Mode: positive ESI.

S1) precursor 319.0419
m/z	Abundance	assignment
301.0296	58	C11H13N2O4S2+
291.0419	32
255.0223	39
214.0012	23
201.9964	27
200.0375	24	C8H10NO3S+
197.0356	64
188.0699	25
174.0209	45	C6H8NO3S+
172.0421	49	C7H10NO2S+
171.0314	29
170.0276	100	C7H8NO2S+
167.9925	22
159.0903	29
158.0277	40	C6H8NO2S+
151.0301	34
124.0248	23
112.0205	76
Tentative composition C11H15N2O5S2+. A better scan would help confirm this. Confidence 0.78. Eluted at 2.7 min.

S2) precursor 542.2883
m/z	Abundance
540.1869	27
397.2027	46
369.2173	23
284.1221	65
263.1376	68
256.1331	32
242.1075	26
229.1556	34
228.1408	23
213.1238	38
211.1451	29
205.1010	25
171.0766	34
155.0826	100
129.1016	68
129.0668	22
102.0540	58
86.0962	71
Low-mass fragments fit 102.0540 C4H8NO2+, 86.0962 C5H12N+. Eluted at 2.6 min.

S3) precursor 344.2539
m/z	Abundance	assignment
299.1792	6
280.2029	6	C15H26N3O2+
267.1604	7
214.1292	8
211.1451	13	C11H19N2O2+
209.0784	6
188.0715	7	C11H10NO2+
186.1298	6
185.1669	12
183.1497	11	C10H19N2O+
157.1366	6
153.1001	6
120.0780	6
110.0682	8
106.0646	8	C7H8N+
93.0698	7	C7H9+
86.0967	100	C5H12N+
84.0801	14	C5H10N+
The ion is C17H34N3O4+. A better scan would help confirm this. Confidence 0.95. Eluted at 2.6 min.
Ranked candidates for C17H33N3O4 [M+H]+: Leu-Val-Ile, CCC(C)C(NC(=O)C(NC(=O)C(N)CC(C)C)C(C)C)C(=O)O (0.10); Ile-Val-Ile, CCC(C)C(N)C(=O)NC(C(=O)NC(C(=O)O)C(C)CC)C(C)C (0.04); Ile-Ile-Val, CCC(C)C(N)C(=O)NC(C(=O)NC(C(=O)O)C(C)C)C(C)CC (0.04); CCCC(N)C(=O)NC(C(=O)NC(C(=O)O)C(C)CC)C(C)CC (in silico) (0.03); none of these (0.79)

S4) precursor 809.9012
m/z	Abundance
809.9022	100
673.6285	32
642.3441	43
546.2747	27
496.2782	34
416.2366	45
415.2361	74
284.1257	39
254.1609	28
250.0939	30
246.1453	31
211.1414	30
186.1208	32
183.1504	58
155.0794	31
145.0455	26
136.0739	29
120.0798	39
Low-mass fragments fit 120.0798 C8H10N+. Eluted at 2.7 min.

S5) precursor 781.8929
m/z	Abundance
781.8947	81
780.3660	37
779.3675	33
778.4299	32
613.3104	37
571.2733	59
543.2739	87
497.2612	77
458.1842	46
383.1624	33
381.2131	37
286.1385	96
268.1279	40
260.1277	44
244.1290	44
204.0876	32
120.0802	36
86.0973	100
Low-mass fragments fit 120.0802 C8H10N+, 86.0973 C5H12N+. Eluted at 2.5 min.

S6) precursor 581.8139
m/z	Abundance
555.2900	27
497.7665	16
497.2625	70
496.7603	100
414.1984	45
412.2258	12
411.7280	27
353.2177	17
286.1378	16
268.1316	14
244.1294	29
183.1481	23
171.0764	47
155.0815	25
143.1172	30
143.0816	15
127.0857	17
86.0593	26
Low-mass fragments fit 171.0764 C7H11N2O3+, 86.0593 C4H8NO+. Eluted at 2.4 min.

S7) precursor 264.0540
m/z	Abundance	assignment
186.0239	4
160.1047	3
136.0762	10	C8H10NO+
134.0096	5
133.0136	5
132.0796	4
132.0119	100	C4H6NO2S+
129.1003	4
121.0845	5
120.0800	12	C8H10N+
117.0578	4
110.0710	4
107.0498	6	C7H7O+
106.0678	3
103.0538	4	C8H7+
87.0084	6
86.0612	4
86.0061	84	C3H4NS+
Tentative composition C9H14NO6S+. Confidence 0.71. Eluted at 2.5 min.

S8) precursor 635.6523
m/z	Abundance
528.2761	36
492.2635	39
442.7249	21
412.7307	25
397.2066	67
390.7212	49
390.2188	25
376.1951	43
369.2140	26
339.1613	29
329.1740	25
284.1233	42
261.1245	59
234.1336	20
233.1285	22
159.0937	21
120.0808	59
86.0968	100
Low-mass fragments fit 120.0808 C8H10N+, 86.0968 C5H12N+. Eluted at 2.8 min.

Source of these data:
Mass spectrometer: maXis
Medium: fecal culture medium with bile salts
Extract: methanol
Strain: Bacteroides sp. 2_1_22
Time: 72 h anaerobic incubation
Method: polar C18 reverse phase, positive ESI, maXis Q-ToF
Run type: medium control
Data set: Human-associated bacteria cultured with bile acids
